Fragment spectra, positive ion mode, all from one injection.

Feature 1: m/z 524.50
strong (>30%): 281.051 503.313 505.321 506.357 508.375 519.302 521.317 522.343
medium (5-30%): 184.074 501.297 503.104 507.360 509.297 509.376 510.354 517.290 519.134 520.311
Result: Likely siloxane background ion. A better scan would help confirm this. tR 18.8 min.

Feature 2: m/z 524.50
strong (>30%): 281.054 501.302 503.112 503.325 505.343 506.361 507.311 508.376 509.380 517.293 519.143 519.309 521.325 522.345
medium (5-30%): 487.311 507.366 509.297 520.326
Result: Likely siloxane background ion. A better scan would help confirm this. tR 18.9 min.

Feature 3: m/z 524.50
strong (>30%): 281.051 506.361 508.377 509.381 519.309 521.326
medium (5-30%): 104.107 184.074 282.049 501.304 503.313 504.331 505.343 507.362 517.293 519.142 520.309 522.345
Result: Likely siloxane background ion. A better scan would help confirm this. tR 18.8 min.

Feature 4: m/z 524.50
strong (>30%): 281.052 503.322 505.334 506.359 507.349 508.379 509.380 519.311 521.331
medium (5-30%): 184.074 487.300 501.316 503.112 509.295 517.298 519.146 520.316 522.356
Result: Likely siloxane background ion. A better scan would help confirm this. tR 18.8 min.

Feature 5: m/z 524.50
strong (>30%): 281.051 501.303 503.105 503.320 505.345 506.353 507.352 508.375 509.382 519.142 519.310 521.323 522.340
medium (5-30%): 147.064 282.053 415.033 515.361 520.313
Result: Likely siloxane background ion. A better scan would help confirm this. tR 18.9 min.

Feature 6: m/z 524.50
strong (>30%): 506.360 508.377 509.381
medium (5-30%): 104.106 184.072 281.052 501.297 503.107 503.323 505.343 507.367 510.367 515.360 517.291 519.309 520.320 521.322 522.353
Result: Likely siloxane background ion. A better scan would help confirm this. tR 18.7 min.

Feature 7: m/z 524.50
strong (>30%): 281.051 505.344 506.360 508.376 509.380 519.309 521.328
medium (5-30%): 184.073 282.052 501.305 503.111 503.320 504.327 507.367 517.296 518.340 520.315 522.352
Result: Likely siloxane background ion. A better scan would help confirm this. tR 18.8 min.

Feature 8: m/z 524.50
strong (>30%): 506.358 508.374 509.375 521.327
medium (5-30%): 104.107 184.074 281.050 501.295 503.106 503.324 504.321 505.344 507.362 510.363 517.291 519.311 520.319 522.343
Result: Likely siloxane background ion. A better scan would help confirm this. tR 18.7 min.

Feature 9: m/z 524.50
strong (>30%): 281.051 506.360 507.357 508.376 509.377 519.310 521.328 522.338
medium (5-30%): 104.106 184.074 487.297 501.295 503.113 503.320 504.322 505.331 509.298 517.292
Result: Likely siloxane background ion. A better scan would help confirm this. tR 18.8 min.

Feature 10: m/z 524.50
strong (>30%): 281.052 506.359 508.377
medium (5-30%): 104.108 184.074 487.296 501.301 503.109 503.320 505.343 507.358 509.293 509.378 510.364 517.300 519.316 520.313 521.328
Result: Likely siloxane background ion. A better scan would help confirm this. tR 18.7 min.

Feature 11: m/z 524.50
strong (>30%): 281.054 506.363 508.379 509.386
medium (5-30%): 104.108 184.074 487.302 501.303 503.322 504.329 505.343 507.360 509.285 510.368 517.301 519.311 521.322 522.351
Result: Likely siloxane background ion. A better scan would help confirm this. tR 18.7 min.

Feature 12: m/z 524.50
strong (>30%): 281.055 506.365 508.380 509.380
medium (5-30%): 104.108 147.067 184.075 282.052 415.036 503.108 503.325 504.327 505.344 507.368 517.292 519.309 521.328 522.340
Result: Likely siloxane background ion. A better scan would help confirm this. tR 18.8 min.

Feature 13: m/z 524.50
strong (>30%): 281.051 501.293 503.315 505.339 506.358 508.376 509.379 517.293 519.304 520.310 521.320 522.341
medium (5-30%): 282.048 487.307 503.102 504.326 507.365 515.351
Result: Likely siloxane background ion. A better scan would help confirm this. tR 18.9 min.

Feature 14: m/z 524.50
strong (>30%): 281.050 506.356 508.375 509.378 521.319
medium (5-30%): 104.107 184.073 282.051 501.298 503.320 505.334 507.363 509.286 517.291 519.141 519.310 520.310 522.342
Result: Likely siloxane background ion. A better scan would help confirm this. tR 18.8 min.

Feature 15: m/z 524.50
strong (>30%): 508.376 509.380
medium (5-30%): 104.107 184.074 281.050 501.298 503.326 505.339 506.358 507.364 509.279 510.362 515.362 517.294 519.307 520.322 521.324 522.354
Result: Likely siloxane background ion. A better scan would help confirm this. tR 18.7 min.

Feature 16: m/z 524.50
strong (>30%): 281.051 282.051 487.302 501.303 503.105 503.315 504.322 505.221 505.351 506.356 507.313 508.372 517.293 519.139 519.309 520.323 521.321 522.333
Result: Likely siloxane background ion. A better scan would help confirm this. tR 18.9 min.

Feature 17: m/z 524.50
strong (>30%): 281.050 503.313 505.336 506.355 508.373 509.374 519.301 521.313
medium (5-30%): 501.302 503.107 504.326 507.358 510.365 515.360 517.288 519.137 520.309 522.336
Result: Likely siloxane background ion. A better scan would help confirm this. tR 18.8 min.

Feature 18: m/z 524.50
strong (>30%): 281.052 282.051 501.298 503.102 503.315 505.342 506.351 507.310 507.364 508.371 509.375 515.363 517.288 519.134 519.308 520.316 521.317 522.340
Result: Likely siloxane background ion. A better scan would help confirm this. tR 18.9 min.

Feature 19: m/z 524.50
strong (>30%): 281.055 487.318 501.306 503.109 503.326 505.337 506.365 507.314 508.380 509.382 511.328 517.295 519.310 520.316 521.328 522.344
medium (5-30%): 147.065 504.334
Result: Likely siloxane background ion. A better scan would help confirm this. tR 18.9 min.

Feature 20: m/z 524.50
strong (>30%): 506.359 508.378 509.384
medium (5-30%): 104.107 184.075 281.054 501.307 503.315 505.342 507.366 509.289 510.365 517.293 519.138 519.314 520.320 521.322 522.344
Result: Likely siloxane background ion. A better scan would help confirm this. tR 18.7 min.

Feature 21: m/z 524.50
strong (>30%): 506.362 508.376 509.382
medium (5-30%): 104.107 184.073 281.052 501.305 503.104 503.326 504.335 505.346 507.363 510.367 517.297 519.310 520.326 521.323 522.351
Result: Likely siloxane background ion. A better scan would help confirm this. tR 18.7 min.

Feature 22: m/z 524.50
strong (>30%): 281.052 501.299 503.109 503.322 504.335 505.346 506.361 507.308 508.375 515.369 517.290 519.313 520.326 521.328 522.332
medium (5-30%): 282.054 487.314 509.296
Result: Likely siloxane background ion. A better scan would help confirm this. tR 18.9 min.

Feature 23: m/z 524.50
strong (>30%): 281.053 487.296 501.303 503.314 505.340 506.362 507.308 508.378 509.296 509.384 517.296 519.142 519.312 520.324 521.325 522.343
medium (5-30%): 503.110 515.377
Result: Likely siloxane background ion. A better scan would help confirm this. tR 18.9 min.

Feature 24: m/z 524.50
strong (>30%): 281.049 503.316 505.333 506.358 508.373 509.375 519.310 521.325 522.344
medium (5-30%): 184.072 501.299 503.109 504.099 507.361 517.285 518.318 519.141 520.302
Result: Likely siloxane background ion. A better scan would help confirm this. tR 18.8 min.

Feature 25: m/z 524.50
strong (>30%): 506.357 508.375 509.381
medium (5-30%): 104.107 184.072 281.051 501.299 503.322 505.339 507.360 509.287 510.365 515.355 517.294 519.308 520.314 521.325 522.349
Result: Likely siloxane background ion. A better scan would help confirm this. tR 18.7 min.

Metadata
Sample origin: Homo sapiens
Acquired on: TripleTOF 5600+
This injection: material: serum; clinical group: NASH with hepatocellular carcinoma; method: SWATH positive mode
Project: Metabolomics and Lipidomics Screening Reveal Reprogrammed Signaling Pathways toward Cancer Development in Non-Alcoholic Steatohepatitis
Keywords: NASH, HCC, Cancer, Metabolomics
